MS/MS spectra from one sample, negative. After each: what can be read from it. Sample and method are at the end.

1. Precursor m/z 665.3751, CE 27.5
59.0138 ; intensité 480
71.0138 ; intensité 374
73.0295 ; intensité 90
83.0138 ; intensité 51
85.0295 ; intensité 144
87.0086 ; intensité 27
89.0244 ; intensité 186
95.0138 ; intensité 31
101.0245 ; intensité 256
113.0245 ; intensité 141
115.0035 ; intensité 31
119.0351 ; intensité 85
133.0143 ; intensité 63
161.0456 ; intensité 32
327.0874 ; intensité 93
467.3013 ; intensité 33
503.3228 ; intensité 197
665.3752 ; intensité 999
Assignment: C32H57O14-; most likely C32H58O14 as [M-H]-. No structure assigned. Confidence 0.77.
Peak assignments: m/z 59.0138 C2H3O2- | m/z 71.0138 C3H3O2- | m/z 73.0295 C3H5O2- | m/z 83.0138 C4H3O2- | m/z 85.0295 C4H5O2- | m/z 87.0086 C3H3O3- | m/z 89.0244 C3H5O3- | m/z 95.0138 C5H3O2- | m/z 101.0245 C4H5O3- | m/z 113.0245 C5H5O3- | m/z 115.0035 C4H3O4- | m/z 119.0351 C4H7O4- | m/z 133.0143 C4H5O5- | m/z 161.0456 C6H9O5- | m/z 327.0874 C18H15O6- | m/z 503.3228 C26H47O9- (C6H10O5 lost) | m/z 665.3752 C32H57O14- precursor

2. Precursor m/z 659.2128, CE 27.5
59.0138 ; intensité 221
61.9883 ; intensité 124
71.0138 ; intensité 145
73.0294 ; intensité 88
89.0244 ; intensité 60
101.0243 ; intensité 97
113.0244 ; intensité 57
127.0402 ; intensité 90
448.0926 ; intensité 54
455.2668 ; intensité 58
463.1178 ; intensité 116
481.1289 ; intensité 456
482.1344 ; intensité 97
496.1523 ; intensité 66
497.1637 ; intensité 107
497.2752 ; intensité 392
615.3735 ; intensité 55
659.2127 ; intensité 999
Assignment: Best ion formula, uncertain: C36H35O12-.

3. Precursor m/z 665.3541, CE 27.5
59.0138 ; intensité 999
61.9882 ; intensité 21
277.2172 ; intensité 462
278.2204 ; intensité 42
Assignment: Best ion formula, uncertain: C35H53O12-. Confidence 0.74.
Peak assignments: m/z 59.0138 C2H3O2-

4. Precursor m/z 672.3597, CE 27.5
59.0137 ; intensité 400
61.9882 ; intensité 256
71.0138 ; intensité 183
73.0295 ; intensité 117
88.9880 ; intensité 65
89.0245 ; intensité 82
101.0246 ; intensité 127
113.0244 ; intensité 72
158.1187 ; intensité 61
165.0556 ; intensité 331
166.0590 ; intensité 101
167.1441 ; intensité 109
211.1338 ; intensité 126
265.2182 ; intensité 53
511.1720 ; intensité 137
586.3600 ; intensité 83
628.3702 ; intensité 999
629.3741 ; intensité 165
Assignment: Best ion formula, uncertain: C33H54NO13-. Confidence 0.59.
Peak assignments: m/z 59.0137 C2H3O2- | m/z 71.0138 C3H3O2- | m/z 73.0295 C3H5O2- | m/z 88.9880 C2HO4- | m/z 89.0245 C3H5O3- | m/z 101.0246 C4H5O3- | m/z 113.0244 C5H5O3- | m/z 158.1187 C8H16NO2- | m/z 165.0556 C9H9O3- | m/z 167.1441 C11H19O- | m/z 211.1338 C12H19O3- | m/z 265.2182 C17H29O2- | m/z 586.3600 C30H52NO10- (C3H2O3 lost) | m/z 628.3702 C32H54NO11- (CO2 lost)

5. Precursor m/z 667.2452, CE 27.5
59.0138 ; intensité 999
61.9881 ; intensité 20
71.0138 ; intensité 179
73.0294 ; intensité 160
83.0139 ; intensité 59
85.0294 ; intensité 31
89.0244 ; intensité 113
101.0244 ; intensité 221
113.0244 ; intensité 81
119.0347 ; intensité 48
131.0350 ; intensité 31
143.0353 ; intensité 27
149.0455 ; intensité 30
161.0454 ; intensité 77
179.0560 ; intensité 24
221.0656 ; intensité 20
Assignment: Best ion formula, uncertain: C28H43O18-. Confidence 0.66.
Peak assignments: m/z 59.0138 C2H3O2- | m/z 71.0138 C3H3O2- | m/z 73.0294 C3H5O2- | m/z 83.0139 C4H3O2- | m/z 89.0244 C3H5O3- | m/z 101.0244 C4H5O3- | m/z 113.0244 C5H5O3- | m/z 119.0347 C4H7O4- | m/z 161.0454 C6H9O5-

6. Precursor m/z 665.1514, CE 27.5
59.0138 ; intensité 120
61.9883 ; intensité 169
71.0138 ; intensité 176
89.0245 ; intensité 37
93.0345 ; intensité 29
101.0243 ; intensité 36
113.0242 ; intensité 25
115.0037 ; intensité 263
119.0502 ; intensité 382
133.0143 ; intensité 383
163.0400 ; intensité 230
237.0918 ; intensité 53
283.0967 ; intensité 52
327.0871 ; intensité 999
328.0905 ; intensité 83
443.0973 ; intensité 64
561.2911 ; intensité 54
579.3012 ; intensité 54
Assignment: Composition C33H29O15-; not identified further. Confidence 0.98.
Peak assignments: m/z 59.0138 C2H3O2- | m/z 71.0138 C3H3O2- | m/z 115.0037 C4H3O4- | m/z 119.0502 C8H7O- | m/z 133.0143 C4H5O5- | m/z 163.0400 C9H7O3-

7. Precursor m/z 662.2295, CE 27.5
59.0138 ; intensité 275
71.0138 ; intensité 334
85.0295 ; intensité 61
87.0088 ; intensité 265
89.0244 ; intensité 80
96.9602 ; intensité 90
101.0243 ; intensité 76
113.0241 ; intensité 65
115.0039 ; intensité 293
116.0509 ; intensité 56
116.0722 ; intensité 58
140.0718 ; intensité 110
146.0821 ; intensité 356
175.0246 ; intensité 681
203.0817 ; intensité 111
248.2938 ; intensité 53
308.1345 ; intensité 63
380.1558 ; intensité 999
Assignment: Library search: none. Formula: undetermined. Low-mass fragments fit 140.0718 C7H10NO2-, 116.0722 C5H10NO2-, 116.0509 C8H6N-, 115.0039 C4H3O4-, 101.0243 C4H5O3-, 89.0244 C3H5O3-, 87.0088 C3H3O3-, 85.0295 C4H5O2-, 71.0138 C3H3O2-, 59.0138 C2H3O2-.

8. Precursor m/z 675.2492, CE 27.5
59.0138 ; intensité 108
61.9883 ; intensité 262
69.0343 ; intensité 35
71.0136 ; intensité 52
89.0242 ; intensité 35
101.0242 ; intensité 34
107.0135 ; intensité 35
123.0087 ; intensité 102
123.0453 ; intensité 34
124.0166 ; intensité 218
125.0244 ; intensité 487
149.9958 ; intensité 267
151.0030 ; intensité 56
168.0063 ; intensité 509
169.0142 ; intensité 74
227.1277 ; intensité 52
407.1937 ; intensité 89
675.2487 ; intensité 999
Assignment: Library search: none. Formula: undetermined. Low-mass fragments fit 125.0244 C6H5O3-, 123.0453 C7H7O2-, 101.0242 C4H5O3-, 89.0242 C3H5O3-, 71.0136 C3H3O2-, 59.0138 C2H3O2-.

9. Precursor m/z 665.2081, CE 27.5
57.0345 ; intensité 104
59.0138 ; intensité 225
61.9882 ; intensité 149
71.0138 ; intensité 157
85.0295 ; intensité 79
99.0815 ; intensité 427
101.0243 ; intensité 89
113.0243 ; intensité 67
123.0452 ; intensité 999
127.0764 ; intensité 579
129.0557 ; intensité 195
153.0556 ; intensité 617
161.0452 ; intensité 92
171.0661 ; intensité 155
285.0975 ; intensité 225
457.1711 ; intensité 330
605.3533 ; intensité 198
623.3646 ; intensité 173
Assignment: Best ion formula, uncertain: C31H37O16-. Confidence 0.84.
Peak assignments: m/z 57.0345 C3H5O- | m/z 59.0138 C2H3O2- | m/z 71.0138 C3H3O2- | m/z 85.0295 C4H5O2- | m/z 99.0815 C6H11O- | m/z 101.0243 C4H5O3- | m/z 113.0243 C5H5O3- | m/z 123.0452 C7H7O2- | m/z 127.0764 C7H11O2- | m/z 129.0557 C6H9O3- | m/z 153.0556 C8H9O3- | m/z 161.0452 C6H9O5- | m/z 171.0661 C8H11O4-

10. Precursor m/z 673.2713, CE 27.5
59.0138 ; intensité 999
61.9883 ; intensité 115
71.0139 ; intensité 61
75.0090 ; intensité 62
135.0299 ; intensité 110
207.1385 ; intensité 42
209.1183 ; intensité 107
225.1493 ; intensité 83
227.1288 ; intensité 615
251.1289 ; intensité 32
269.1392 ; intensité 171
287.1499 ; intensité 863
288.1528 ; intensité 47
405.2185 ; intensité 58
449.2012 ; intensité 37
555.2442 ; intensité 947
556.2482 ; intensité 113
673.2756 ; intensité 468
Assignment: Best ion formula, uncertain: C31H45O16-.

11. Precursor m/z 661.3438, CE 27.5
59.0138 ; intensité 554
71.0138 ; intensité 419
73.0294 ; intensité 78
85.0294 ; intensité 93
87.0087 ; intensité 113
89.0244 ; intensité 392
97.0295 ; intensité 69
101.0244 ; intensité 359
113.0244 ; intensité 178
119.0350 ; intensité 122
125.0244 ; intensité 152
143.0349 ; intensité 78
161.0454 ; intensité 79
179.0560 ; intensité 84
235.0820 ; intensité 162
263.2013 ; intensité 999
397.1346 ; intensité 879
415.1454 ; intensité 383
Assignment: Composition C32H53O14-; not identified further.

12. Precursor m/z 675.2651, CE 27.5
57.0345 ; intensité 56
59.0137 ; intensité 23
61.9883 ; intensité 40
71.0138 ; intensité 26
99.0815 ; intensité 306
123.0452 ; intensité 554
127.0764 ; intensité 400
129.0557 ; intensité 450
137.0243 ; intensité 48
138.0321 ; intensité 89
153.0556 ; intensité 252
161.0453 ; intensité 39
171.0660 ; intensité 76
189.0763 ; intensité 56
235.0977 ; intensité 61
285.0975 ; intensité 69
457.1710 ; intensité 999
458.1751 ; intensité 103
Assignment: C34H43O14-; most likely C34H44O14 as [M-H]-. No structure assigned. Confidence 0.83.
Peak assignments: m/z 57.0345 C3H5O- | m/z 99.0815 C6H11O- | m/z 123.0452 C7H7O2- | m/z 127.0764 C7H11O2- | m/z 129.0557 C6H9O3- | m/z 137.0243 C7H5O3- | m/z 153.0556 C8H9O3- | m/z 171.0660 C8H11O4- | m/z 235.0977 C13H15O4-

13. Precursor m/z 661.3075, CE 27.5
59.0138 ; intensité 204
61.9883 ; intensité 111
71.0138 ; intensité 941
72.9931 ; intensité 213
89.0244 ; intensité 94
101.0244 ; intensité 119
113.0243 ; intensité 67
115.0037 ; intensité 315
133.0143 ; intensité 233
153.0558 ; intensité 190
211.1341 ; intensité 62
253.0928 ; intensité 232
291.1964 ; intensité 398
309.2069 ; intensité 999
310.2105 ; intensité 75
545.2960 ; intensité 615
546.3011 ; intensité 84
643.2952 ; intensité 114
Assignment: Composition C31H49O15-; not identified further. Confidence 0.96.
Peak assignments: m/z 59.0138 C2H3O2- | m/z 71.0138 C3H3O2- | m/z 72.9931 C2HO3- | m/z 89.0244 C3H5O3- | m/z 101.0244 C4H5O3- | m/z 113.0243 C5H5O3- | m/z 115.0037 C4H3O4- | m/z 133.0143 C4H5O5- | m/z 153.0558 C8H9O3- | m/z 211.1341 C12H19O3- | m/z 253.0928 C9H17O8-

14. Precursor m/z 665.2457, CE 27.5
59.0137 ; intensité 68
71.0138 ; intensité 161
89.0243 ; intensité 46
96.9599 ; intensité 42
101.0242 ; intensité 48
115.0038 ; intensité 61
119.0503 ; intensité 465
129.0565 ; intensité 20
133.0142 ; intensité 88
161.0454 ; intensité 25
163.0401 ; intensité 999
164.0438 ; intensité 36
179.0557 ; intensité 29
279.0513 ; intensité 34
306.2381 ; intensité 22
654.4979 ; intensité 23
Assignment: C32H41O15-; most likely C32H42O15 as [M-H]-. No structure assigned. Confidence 0.74.
Peak assignments: m/z 59.0137 C2H3O2- | m/z 71.0138 C3H3O2- | m/z 89.0243 C3H5O3- | m/z 101.0242 C4H5O3- | m/z 115.0038 C4H3O4- | m/z 119.0503 C8H7O- | m/z 133.0142 C4H5O5- | m/z 163.0401 C9H7O3-

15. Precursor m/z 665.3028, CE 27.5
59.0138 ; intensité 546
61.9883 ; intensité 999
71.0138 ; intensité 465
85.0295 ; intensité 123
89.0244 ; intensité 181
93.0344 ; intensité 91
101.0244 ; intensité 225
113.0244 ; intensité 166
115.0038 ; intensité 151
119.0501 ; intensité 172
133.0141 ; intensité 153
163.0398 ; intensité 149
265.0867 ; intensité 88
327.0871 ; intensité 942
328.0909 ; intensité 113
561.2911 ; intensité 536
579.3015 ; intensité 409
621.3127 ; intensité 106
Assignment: Best ion formula, uncertain: C30H49O16-.

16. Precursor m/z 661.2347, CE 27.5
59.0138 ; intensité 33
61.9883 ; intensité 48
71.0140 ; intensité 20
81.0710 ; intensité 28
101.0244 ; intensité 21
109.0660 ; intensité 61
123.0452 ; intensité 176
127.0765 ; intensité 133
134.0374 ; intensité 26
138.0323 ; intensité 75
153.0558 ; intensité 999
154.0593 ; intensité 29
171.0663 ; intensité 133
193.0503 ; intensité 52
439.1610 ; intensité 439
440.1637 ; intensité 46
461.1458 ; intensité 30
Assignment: C29H41O17-; most likely C27H38O15 as [M+CH3COO]-. No structure assigned. Confidence 0.76.
Peak assignments: m/z 109.0660 C7H9O- | m/z 123.0452 C7H7O2- | m/z 127.0765 C7H11O2- | m/z 153.0558 C8H9O3- | m/z 171.0663 C8H11O4- | m/z 193.0503 C10H9O4- | m/z 439.1610 C21H27O10-

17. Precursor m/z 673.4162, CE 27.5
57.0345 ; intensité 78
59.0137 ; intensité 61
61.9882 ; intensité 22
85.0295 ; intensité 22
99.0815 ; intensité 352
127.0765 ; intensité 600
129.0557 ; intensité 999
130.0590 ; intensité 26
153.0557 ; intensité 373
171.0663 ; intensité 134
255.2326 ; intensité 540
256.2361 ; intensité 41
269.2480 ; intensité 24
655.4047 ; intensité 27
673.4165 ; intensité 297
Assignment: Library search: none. Formula: undetermined. Low-mass fragments fit 129.0557 C6H9O3-, 127.0765 C7H11O2-, 99.0815 C6H11O-, 59.0137 C2H3O2-, 57.0345 C3H5O-.

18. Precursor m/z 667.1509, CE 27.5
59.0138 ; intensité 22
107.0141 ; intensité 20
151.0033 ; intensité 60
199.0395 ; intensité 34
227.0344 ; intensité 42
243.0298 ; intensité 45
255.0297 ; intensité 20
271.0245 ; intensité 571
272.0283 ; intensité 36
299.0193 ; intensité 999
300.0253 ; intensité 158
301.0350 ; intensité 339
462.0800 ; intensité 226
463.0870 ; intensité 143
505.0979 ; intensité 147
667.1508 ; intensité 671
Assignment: C29H31O18-; most likely C29H32O18 as [M-H]-. No structure assigned.

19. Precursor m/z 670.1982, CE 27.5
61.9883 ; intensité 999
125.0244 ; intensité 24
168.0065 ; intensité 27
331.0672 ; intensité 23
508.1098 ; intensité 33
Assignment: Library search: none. Ranked ion formulas (unconfirmed): C29H36NO17- (100% of fragment height); C22H41NO20P- (100% of fragment height).

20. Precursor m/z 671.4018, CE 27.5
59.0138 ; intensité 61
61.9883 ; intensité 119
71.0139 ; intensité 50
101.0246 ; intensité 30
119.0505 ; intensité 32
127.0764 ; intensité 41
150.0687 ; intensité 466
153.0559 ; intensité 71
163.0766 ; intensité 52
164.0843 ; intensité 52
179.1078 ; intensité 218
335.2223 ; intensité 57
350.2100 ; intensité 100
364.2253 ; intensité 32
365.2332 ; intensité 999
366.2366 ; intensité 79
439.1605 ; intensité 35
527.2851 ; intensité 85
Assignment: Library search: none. Formula: undetermined. Low-mass fragments fit 153.0559 C8H9O3-, 59.0138 C2H3O2-.

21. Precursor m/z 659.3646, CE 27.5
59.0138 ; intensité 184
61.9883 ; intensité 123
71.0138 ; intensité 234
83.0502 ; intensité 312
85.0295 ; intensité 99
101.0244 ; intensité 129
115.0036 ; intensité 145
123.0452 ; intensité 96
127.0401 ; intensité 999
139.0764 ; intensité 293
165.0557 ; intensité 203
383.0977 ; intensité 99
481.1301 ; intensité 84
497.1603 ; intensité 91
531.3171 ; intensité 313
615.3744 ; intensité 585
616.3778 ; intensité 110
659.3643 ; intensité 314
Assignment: Best ion formula, uncertain: C33H55O13-. Confidence 0.81.
Peak assignments: m/z 59.0138 C2H3O2- | m/z 71.0138 C3H3O2- | m/z 83.0502 C5H7O- | m/z 85.0295 C4H5O2- | m/z 101.0244 C4H5O3- | m/z 115.0036 C4H3O4- | m/z 123.0452 C7H7O2- | m/z 127.0401 C6H7O3- | m/z 139.0764 C8H11O2- | m/z 165.0557 C9H9O3- | m/z 659.3643 C33H55O13- precursor

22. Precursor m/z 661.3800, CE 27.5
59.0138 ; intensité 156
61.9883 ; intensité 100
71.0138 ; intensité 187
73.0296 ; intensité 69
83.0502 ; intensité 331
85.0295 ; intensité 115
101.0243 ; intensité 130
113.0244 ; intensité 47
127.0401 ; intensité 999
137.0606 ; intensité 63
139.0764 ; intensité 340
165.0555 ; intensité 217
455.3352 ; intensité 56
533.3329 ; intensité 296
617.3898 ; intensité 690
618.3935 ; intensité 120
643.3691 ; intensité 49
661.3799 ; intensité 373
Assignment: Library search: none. Formula: undetermined. Low-mass fragments fit 127.0401 C6H7O3-, 101.0243 C4H5O3-, 85.0295 C4H5O2-, 83.0502 C5H7O-, 73.0296 C3H5O2-, 71.0138 C3H3O2-, 59.0138 C2H3O2-.

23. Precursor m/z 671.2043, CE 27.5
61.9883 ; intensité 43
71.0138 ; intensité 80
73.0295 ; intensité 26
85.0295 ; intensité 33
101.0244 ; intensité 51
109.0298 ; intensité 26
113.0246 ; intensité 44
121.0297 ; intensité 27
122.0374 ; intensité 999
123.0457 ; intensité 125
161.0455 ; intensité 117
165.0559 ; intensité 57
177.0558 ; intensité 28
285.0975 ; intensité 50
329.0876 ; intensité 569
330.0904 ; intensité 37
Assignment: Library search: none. Formula: undetermined. Low-mass fragments fit 123.0457 C7H7O2-, 101.0244 C4H5O3-, 71.0138 C3H3O2-.

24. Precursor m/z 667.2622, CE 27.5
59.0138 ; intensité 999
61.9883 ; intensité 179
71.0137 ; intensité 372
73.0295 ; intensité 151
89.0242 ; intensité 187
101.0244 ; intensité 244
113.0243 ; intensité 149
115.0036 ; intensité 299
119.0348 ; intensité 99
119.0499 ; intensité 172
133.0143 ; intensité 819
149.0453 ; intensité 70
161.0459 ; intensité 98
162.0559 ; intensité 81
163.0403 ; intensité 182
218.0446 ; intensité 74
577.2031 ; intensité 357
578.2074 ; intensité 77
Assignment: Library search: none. Formula: undetermined. Low-mass fragments fit 161.0459 C6H9O5-, 115.0036 C4H3O4-, 113.0243 C5H5O3-, 101.0244 C4H5O3-, 89.0242 C3H5O3-, 73.0295 C3H5O2-, 71.0137 C3H3O2-, 59.0138 C2H3O2-. Commonly read as 89.0242 (lactate), though other structures fit.

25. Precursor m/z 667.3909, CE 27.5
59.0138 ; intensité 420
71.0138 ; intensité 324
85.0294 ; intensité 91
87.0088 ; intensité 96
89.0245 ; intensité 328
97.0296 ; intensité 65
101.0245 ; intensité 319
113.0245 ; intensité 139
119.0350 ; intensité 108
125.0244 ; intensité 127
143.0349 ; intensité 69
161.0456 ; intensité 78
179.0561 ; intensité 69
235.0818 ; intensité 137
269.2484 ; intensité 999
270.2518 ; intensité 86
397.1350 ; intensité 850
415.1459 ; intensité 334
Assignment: Composition C32H59O14-; not identified further. Likely class: Glycerolipids. Confidence 1.00.
Peak assignments: m/z 59.0138 C2H3O2- | m/z 71.0138 C3H3O2- | m/z 85.0294 C4H5O2- | m/z 87.0088 C3H3O3- | m/z 89.0245 C3H5O3- | m/z 97.0296 C5H5O2- | m/z 101.0245 C4H5O3- | m/z 113.0245 C5H5O3- | m/z 119.0350 C4H7O4- | m/z 125.0244 C6H5O3- | m/z 143.0349 C6H7O4- | m/z 161.0456 C6H9O5- | m/z 179.0561 C6H11O6- | m/z 415.1459 C15H27O13-

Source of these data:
Study organism: Bletilla striata
Acquired on: Q Exactive
Data set: Reference metabolome of Bletilla striata, several tissues, redundant spectra removed
